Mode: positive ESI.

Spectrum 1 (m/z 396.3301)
mass 239.1487 ab 0.20 label C10H23O6+
mass 195.1221 ab 0.05 label C8H19O5+
mass 177.1121 ab 0.09 label C8H17O4+
mass 151.0963 ab 0.06 label C6H15O4+
mass 133.0858 ab 0.67 label C6H13O3+
mass 89.0596 ab 1.00 label C4H9O2+
mass 85.1012 ab 0.14 label C6H13+
mass 71.0856 ab 0.16 label C5H11+
mass 57.0702 ab 0.12 label C4H9+
Interpretation: Tentatively 2-[2-[2-[2-(2-decoxyethoxy)ethoxy]ethoxy]ethoxy]ethanol, CCCCCCCCCCOCCOCCOCCOCCOCCO or a related isomer (C20H42O6, [M+NH4]+). Class: Organooxygen compounds. Confidence 0.51. It comes off at 7.3 min.
Chance of each structure for C20H42O6 [M+NH4]+: 2-[2-[2-[2-(2-decoxyethoxy)ethoxy]ethoxy]ethoxy]ethanol, CCCCCCCCCCOCCOCCOCCOCCOCCO (51%); CCCCC(C)CCCCOCCOCCOCCOCCOCCO (6%); CCCCCCC(C)CCOCCOCCOCCOCCOCCO (5%); CC(C)CCCCCCCOCCOCCOCCOCCOCCO (4%); CCCCCC(C)CCCOCCOCCOCCOCCOCCO (4%); something else (30%)

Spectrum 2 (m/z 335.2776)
mass 195.1226 ab 0.13 label C8H19O5+
mass 177.1119 ab 0.04
mass 151.0964 ab 0.07 label C6H15O4+
mass 133.0859 ab 0.39
mass 107.0703 ab 0.07 label C4H11O3+
mass 95.0855 ab 0.04 label C7H11+
mass 89.0596 ab 1.00
mass 85.1012 ab 0.15 label C6H13+
mass 71.0856 ab 0.19 label C5H11+
mass 57.0702 ab 0.16 label C4H9+
Interpretation: Tentatively 2-[2-[2-(2-decoxyethoxy)ethoxy]ethoxy]ethanol, CCCCCCCCCCOCCOCCOCCOCCO or a related isomer (C18H38O5, [M+H]+). Class: Organooxygen compounds. Confidence 0.70. It comes off at 7.3 min.
Chance of each structure for C18H38O5 [M+H]+: 2-[2-[2-(2-decoxyethoxy)ethoxy]ethoxy]ethanol, CCCCCCCCCCOCCOCCOCCOCCO (70%); something else (30%)

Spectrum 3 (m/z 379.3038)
mass 335.2549 ab 0.03
mass 239.1483 ab 0.03
mass 177.1131 ab 0.04
mass 151.0962 ab 0.03
mass 137.0685 ab 0.04
mass 133.0858 ab 0.51 label C6H13O3+
mass 89.0596 ab 1.00 label C4H9O2+
mass 85.1011 ab 0.17 label C6H13+
mass 71.0856 ab 0.20 label C5H11+
mass 57.0702 ab 0.18 label C4H9+
Interpretation: Tentatively 2-[2-[2-[2-(2-decoxyethoxy)ethoxy]ethoxy]ethoxy]ethanol, CCCCCCCCCCOCCOCCOCCOCCOCCO or a related isomer (C20H42O6, [M+H]+). Class: Organooxygen compounds. Confidence 0.62. It comes off at 7.3 min.
Chance of each structure for C20H42O6 [M+H]+: 2-[2-[2-[2-(2-decoxyethoxy)ethoxy]ethoxy]ethoxy]ethanol, CCCCCCCCCCOCCOCCOCCOCCOCCO (62%); CCCCCCC(C)CCOCCOCCOCCOCCOCCO (3%); something else (35%)

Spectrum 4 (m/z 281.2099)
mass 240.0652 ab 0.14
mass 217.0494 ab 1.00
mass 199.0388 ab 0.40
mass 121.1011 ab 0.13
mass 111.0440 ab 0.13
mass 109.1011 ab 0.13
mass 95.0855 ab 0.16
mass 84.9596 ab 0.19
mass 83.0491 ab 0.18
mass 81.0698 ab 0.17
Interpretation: Ion formula C17H29O3+; adduct and structure open. Some main peaks are unassigned, so the spectrum may be mixed. It comes off at 7.3 min.

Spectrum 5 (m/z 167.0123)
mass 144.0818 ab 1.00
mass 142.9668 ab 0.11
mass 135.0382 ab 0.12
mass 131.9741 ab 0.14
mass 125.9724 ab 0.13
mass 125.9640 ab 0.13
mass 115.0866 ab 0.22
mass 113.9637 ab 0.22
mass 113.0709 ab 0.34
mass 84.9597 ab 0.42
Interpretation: Reads as inorganic or metal-containing ion. This scan alone may not settle the call. Confidence 0.78. It comes off at 7.3 min.

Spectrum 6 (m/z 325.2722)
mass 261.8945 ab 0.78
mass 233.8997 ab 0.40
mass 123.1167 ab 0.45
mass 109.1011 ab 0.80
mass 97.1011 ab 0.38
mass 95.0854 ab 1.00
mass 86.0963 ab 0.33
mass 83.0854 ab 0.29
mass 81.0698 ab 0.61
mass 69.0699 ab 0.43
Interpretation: Small ions: 123.1167 C9H15+, 109.1011 C8H13+, 97.1011 C7H13+, 95.0854 C7H11+, 86.0963 C5H12N+, 83.0854 C6H11+, 81.0698 C6H9+, 69.0699 C5H9+. Possible markers: 86.0963 (leucine or isoleucine immonium). It comes off at 7.4 min.

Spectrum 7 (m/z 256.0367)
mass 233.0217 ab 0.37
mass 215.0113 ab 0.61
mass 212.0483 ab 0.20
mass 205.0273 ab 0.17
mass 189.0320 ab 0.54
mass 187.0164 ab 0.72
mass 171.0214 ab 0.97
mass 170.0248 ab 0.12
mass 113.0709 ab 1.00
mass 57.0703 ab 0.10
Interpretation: Precursor loses CO2 to 212.0483. Small ions: 113.0709 C5H9N2O+. It comes off at 7.4 min.

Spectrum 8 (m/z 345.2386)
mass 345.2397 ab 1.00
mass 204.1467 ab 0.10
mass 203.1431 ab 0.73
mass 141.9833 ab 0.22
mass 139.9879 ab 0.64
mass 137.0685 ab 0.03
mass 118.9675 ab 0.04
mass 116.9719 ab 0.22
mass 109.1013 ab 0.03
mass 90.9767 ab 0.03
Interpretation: Best ion formula, uncertain: C20H34NaO3+. Another ion of the same compound would help confirm this. It comes off at 7.4 min.

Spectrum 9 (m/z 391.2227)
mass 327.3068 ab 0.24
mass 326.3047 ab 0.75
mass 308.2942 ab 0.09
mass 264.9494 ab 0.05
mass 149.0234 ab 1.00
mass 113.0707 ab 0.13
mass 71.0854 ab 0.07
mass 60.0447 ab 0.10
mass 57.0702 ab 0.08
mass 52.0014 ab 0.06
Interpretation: Ion formula C21H36KO4+; adduct and structure open. Another ion of the same compound would help confirm this. It comes off at 7.4 min.

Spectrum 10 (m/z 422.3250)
mass 373.2734 ab 0.13 label C24H37O3+ (CH7NO lost)
mass 369.2783 ab 0.10 label C25H37O2+ (2 H2O + NH3 lost)
mass 355.2625 ab 0.63 label C24H35O2+ (CH9NO2 lost)
mass 337.2520 ab 0.13 label C24H33O+ (CH11NO3 lost)
mass 321.1443 ab 0.10
mass 309.2570 ab 1.00 label C23H33+
mass 215.1795 ab 0.13 label C16H23+
mass 163.1479 ab 0.13 label C12H19+
mass 147.1170 ab 0.09 label C11H15+
mass 145.1013 ab 0.15 label C11H13+
Interpretation: [M+NH4]+ of C25H40O4; probably methyl (3alpha)-3-hydroxy-12-oxocholan-24-oate, COC(=O)CCC(C)C1CCC2C3CCC4CC(O)CCC4(C)C3CC(=O)C12C or a near isomer. Class: Steroids and steroid derivatives. Confidence 0.74. It comes off at 7.4 min.
Chance of each structure for C25H40O4 [M+NH4]+: methyl (3alpha)-3-hydroxy-12-oxocholan-24-oate, COC(=O)CCC(C)C1CCC2C3CCC4CC(O)CCC4(C)C3CC(=O)C12C (28%); COC1CCC2(C)C(CCC3C2CC(=O)C2(C)C(C(C)CCC(=O)O)CCC32)C1 (8%); COC(=O)CCC(C)C1CCC2C3CCC4CCCCC4(C)C3C(O)C(=O)C12C (7%); something else (57%)

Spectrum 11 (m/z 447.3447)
mass 389.1763 ab 0.33
mass 274.2245 ab 0.38
mass 273.2205 ab 0.97 label C19H29O+
mass 256.2139 ab 0.29
mass 255.2103 ab 1.00 label C19H27+
mass 101.0598 ab 0.24 label C5H9O2+
mass 85.0647 ab 0.27 label C5H9O+
mass 83.0492 ab 0.12 label C5H7O+
mass 59.0493 ab 0.20 label C3H7O+
mass 55.0546 ab 0.48 label C4H7+
Interpretation: Best ion formula, uncertain: C28H47O4+. Confidence 0.81. It comes off at 7.4 min.
Chance of each structure for C28H46O4 [M+H]+: COCC1C2C(CC3C4CC(O)C5CCCCC5(C)C4CCC32C)OC12CCC(C)CO2 (11%); COCC1C2C(CC3C4CCC5(O)CCCCC5(C)C4CCC32C)OC12CCC(C)CO2 (8%); CC1CC2(OC3CC4C5CCC6CC(O)CCC6(C)C5CCC4(C)C3C2(C)O)OC1(C)C (4%); COC1CCC2(C)C(CCC3C2CCC2(C)C3CC3OC4(OCC(C)CC4O)C(C)C32)C1 (4%); something else (73%)

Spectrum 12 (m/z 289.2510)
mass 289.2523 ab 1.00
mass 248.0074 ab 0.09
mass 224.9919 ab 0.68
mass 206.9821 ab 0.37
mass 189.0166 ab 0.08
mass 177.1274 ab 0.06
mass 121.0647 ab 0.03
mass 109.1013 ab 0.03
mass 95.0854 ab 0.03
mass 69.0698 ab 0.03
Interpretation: Ion formula C20H33O+; adduct and structure open. This scan alone may not settle the call. Some main peaks are unassigned, so the spectrum may be mixed. It comes off at 7.5 min.

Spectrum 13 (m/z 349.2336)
mass 349.2342 ab 1.00 label C19H34NaO4+ (precursor)
mass 317.2474 ab 0.05
mass 293.2113 ab 0.16 label C18H29O3+ (CH5NaO lost)
mass 179.1430 ab 0.31 label C12H19O+
mass 147.1164 ab 0.03 label C11H15+
mass 123.0804 ab 0.04 label C8H11O+
mass 95.0853 ab 0.03 label C7H11+
mass 90.9765 ab 0.09
mass 83.0102 ab 0.03 label C2H4NaO2+
mass 69.0701 ab 0.03 label C5H9+
Interpretation: Best ion formula, uncertain: C19H34NaO4+. Another ion of the same compound would help confirm this. Confidence 0.74. It comes off at 7.5 min.

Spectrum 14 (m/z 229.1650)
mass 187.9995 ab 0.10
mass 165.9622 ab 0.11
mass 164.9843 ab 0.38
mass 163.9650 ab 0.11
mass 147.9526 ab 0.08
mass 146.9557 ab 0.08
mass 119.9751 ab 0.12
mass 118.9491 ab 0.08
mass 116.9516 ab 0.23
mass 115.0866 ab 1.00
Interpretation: Ion formula C10H21N4O2+; adduct and structure open. It comes off at 7.5 min.

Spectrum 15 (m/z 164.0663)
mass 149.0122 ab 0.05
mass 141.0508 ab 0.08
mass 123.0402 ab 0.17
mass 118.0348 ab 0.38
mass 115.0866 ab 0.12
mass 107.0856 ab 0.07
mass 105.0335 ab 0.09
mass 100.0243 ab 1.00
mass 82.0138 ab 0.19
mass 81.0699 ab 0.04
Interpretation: No annotation. It comes off at 7.5 min.

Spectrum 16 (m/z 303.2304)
mass 303.2314 ab 1.00 label C20H31O2+ (precursor)
mass 253.1154 ab 0.82
mass 189.1636 ab 0.46 label C14H21+
mass 161.1324 ab 0.59 label C12H17+
mass 147.1168 ab 0.51 label C11H15+
mass 121.1010 ab 0.54 label C9H13+
mass 109.1012 ab 0.57 label C8H13+
mass 107.0855 ab 0.37 label C8H11+
mass 95.0854 ab 0.54 label C7H11+
mass 81.0699 ab 0.46 label C6H9+
Interpretation: Ion formula C20H31O2+; adduct and structure open. Confidence 1.00. It comes off at 7.5 min.

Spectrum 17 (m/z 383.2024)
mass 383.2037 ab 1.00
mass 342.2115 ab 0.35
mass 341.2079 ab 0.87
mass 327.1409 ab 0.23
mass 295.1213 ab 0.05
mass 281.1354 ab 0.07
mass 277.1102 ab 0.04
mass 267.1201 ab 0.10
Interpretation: Ion formula C18H32NaO7+; adduct and structure open. It comes off at 7.5 min.

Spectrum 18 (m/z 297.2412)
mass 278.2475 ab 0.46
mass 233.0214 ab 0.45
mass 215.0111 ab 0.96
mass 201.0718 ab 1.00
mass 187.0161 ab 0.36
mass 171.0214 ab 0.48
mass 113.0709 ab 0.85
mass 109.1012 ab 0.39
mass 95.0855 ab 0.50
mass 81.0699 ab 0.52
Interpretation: Ion formula C18H33O3+; adduct and structure open. Some main peaks are unassigned, so the spectrum may be mixed. It comes off at 7.6 min.

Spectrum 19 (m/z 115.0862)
mass 115.0865 ab 1.00 label C5H11N2O+ (precursor)
mass 87.0916 ab 0.14 label C4H11N2+ (CO lost)
mass 58.0654 ab 0.22 label C3H8N+ (C2H3NO lost)
mass 56.0498 ab 0.03 label C3H6N+ (C2H5NO lost)
Interpretation: Ion C5H11N2O+, likely [M+H]+ of C5H10N2O; structure open. Confidence 0.90. It comes off at 7.6 min.
Chance of each structure for C5H10N2O [M+H]+: 1,3-Dimethyl-2-imidazolidinone, CN1CCN(C)C1=O (34%); 1-methylpiperazin-2-one, CN1CCNCC1=O (7%); something else (59%)

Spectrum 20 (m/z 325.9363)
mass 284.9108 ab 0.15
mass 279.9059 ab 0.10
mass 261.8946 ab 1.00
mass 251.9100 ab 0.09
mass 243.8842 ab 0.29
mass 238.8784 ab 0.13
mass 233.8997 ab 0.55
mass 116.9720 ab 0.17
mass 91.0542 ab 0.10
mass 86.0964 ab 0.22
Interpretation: Reads as inorganic or metal-containing ion. Confidence 0.80. It comes off at 7.6 min.

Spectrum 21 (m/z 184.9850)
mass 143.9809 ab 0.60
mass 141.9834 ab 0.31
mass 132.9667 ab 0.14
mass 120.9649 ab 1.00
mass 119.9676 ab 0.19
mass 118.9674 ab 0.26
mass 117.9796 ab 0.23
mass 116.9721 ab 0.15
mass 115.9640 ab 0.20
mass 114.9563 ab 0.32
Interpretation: Reads as inorganic or metal-containing ion. Confidence 0.80. It comes off at 7.6 min.

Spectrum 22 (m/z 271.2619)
mass 229.2354 ab 0.61
mass 123.1167 ab 0.18 label C9H15+
mass 109.1012 ab 0.51 label C8H13+
mass 97.1011 ab 0.37 label C7H13+
mass 95.0854 ab 1.00 label C7H11+
mass 83.0855 ab 0.39 label C6H11+
mass 81.0699 ab 0.74 label C6H9+
mass 69.0700 ab 0.29 label C5H9+
mass 67.0544 ab 0.39 label C5H7+
mass 55.0546 ab 0.16 label C4H7+
Interpretation: Ion C17H35O2+, likely [M+H]+ of C17H34O2; structure open. Confidence 0.81. It comes off at 7.6 min.

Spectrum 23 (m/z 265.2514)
mass 265.2523 ab 0.24 label C18H33O+ (precursor)
mass 247.2417 ab 0.19 label C18H31+ (H2O lost)
mass 201.0718 ab 0.28
mass 197.0632 ab 0.19
mass 113.0596 ab 1.00
mass 97.1011 ab 0.21 label C7H13+
mass 95.0855 ab 0.30 label C7H11+
mass 83.0855 ab 0.21 label C6H11+
mass 81.0698 ab 0.19 label C6H9+
mass 69.0700 ab 0.20 label C5H9+
Interpretation: Ion formula C18H33O+; adduct and structure open. Class: Fatty Acyls. Confidence 1.00. It comes off at 7.7 min.

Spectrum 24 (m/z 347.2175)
mass 347.2190 ab 1.00 label C19H32NaO4+ (precursor)
mass 305.2472 ab 0.04
mass 287.2375 ab 0.07
mass 269.2271 ab 0.05
mass 265.2166 ab 0.06 label C17H29O2+ (C2H3NaO2 lost)
mass 125.0210 ab 0.49 label C4H6NaO3+
mass 113.0597 ab 0.06 label C6H9O2+
mass 95.0854 ab 0.04 label C7H11+
mass 90.9766 ab 0.11
mass 81.0701 ab 0.04 label C6H9+
Interpretation: Best ion formula, uncertain: C19H32NaO4+. Another ion of the same compound would help confirm this. Confidence 0.56. It comes off at 7.7 min.

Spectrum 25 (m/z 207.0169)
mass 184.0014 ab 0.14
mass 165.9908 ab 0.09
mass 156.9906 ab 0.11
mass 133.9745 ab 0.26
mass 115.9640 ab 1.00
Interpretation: Reads as inorganic or metal-containing ion. Confidence 0.80. It comes off at 7.7 min.

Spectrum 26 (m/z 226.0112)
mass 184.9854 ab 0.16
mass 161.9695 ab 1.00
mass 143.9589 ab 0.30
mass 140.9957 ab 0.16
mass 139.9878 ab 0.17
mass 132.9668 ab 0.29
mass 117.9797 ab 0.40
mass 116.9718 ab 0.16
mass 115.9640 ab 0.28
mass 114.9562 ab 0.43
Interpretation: Reads as inorganic or metal-containing ion. Confidence 0.80. It comes off at 7.7 min.

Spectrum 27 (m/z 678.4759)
mass 291.2317 ab 0.27 label C19H31O2+
mass 247.2055 ab 0.33 label C17H27O+
mass 147.0802 ab 0.11 label C10H11O+
mass 133.0858 ab 0.60 label C6H13O3+
mass 121.0649 ab 0.15 label C8H9O+
mass 89.0596 ab 1.00 label C4H9O2+
mass 87.0440 ab 0.21 label C4H7O2+
mass 85.1012 ab 0.24 label C6H13+
mass 71.0855 ab 0.34 label C5H11+
mass 57.0702 ab 0.16 label C4H9+
Interpretation: Tentatively CC(C)CCCCCCc1ccc(OCCOCCOCCOCCOCCOCCOCCOCCOCCOCCO)cc1 or a related isomer (C35H64O11, [M+NH4]+). Class: Phenol ethers. Confidence 0.52. It comes off at 7.8 min.
Chance of each structure for C35H64O11 [M+NH4]+: CCCCCCCCCc1ccc(OCCOCCOCCOCCOCCOCCOCCOCCOCCOCCO)cc1 (29%); CCCCCCC(C)(C)c1ccc(OCCOCCOCCOCCOCCOCCOCCOCCOCCOCCO)cc1 (14%); CC(C)C(C)CC(C)(C)c1ccc(OCCOCCOCCOCCOCCOCCOCCOCCOCCOCCO)cc1 (6%); CC(C)CCCCCCc1ccc(OCCOCCOCCOCCOCCOCCOCCOCCOCCOCCO)cc1 (3%); something else (48%)

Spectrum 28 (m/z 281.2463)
mass 217.0495 ab 1.00
mass 199.0389 ab 0.34
mass 109.1011 ab 0.28 label C8H13+
mass 99.0803 ab 0.34 label C6H11O+
mass 97.1012 ab 0.35 label C7H13+
mass 95.0854 ab 0.47 label C7H11+
mass 83.0854 ab 0.38 label C6H11+
mass 81.0699 ab 0.37 label C6H9+
mass 71.0856 ab 0.47 label C5H11+
mass 69.0699 ab 0.38 label C5H9+
Interpretation: Ion formula C18H33O2+; adduct and structure open. Confidence 1.00. It comes off at 7.8 min.

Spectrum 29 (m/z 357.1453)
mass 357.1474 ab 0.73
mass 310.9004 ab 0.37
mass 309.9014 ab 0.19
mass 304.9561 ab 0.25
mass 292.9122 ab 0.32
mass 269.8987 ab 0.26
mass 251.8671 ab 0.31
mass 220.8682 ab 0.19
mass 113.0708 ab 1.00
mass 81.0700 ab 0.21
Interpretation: Small ions: 113.0708 C5H9N2O+, 81.0700 C6H9+. It comes off at 7.8 min.

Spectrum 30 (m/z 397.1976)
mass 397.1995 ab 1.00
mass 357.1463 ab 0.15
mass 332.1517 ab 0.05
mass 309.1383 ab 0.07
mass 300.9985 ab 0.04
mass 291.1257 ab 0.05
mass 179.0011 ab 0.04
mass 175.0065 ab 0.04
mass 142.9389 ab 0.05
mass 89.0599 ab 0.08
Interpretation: Best ion formula, uncertain: C22H30NaO5+. This scan alone may not settle the call. It comes off at 7.9 min.

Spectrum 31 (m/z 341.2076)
mass 341.2085 ab 1.00 label C20H30NaO3+ (precursor)
mass 157.0356 ab 0.02
mass 151.0755 ab 0.03 label C9H11O2+
mass 109.1014 ab 0.03 label C8H13+
mass 95.0853 ab 0.03 label C7H11+
mass 81.0698 ab 0.03 label C6H9+
mass 57.0703 ab 0.02 label C4H9+
Interpretation: Best ion formula, uncertain: C20H30NaO3+. Confidence 0.71. It comes off at 7.9 min.

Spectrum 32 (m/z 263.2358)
mass 263.2367 ab 1.00 label C18H31O+ (precursor)
mass 245.2262 ab 0.90 label C18H29+ (H2O lost)
mass 133.1011 ab 0.39 label C10H13+
mass 123.1168 ab 0.41 label C9H15+
mass 121.1011 ab 0.33 label C9H13+
mass 109.1012 ab 0.55 label C8H13+
mass 95.0855 ab 0.77 label C7H11+
mass 81.0699 ab 0.78 label C6H9+
mass 67.0544 ab 0.44 label C5H7+
mass 57.0702 ab 0.37 label C4H9+
Interpretation: Ion formula C18H31O+; adduct and structure open. Class: Fatty Acyls. Confidence 1.00. It comes off at 7.9 min.

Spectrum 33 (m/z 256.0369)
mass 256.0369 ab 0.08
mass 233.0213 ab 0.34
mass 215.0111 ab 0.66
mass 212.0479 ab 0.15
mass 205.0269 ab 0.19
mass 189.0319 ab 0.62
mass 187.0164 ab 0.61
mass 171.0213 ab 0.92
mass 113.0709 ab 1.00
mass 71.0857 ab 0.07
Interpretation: Precursor loses CO2 to 212.0479. Small ions: 113.0709 C5H9N2O+. It comes off at 7.9 min.

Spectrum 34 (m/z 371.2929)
mass 371.2943 ab 1.00 label C25H39O2+ (precursor)
mass 261.1844 ab 0.32 label C17H25O2+
mass 215.1792 ab 0.41 label C16H23+
mass 161.1324 ab 0.33 label C12H17+
mass 149.1325 ab 0.35 label C11H17+
mass 147.1167 ab 0.31 label C11H15+
mass 135.1167 ab 0.42 label C10H15+
mass 109.1012 ab 0.30 label C8H13+
mass 95.0854 ab 0.33 label C7H11+
mass 81.0699 ab 0.31 label C6H9+
Interpretation: [M+H-2H2O]+ of C25H42O4; probably Methyl Deoxycholate, COC(=O)CCC(C)C1CCC2C3CCC4CC(O)CCC4(C)C3CC(O)C12C or a near isomer. Class: Steroids and steroid derivatives. Confidence 0.71. It comes off at 7.9 min.
Chance of each structure for C25H42O4 [M+H-2H2O]+: Methyl Deoxycholate, COC(=O)CCC(C)C1CCC2C3CCC4CC(O)CCC4(C)C3CC(O)C12C (20%); something else (80%)

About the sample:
Species: Gorilla gorilla
Mass spectrometer: Q Exactive
Sample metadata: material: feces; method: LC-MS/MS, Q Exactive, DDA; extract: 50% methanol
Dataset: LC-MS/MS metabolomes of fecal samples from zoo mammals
Keywords: Feces
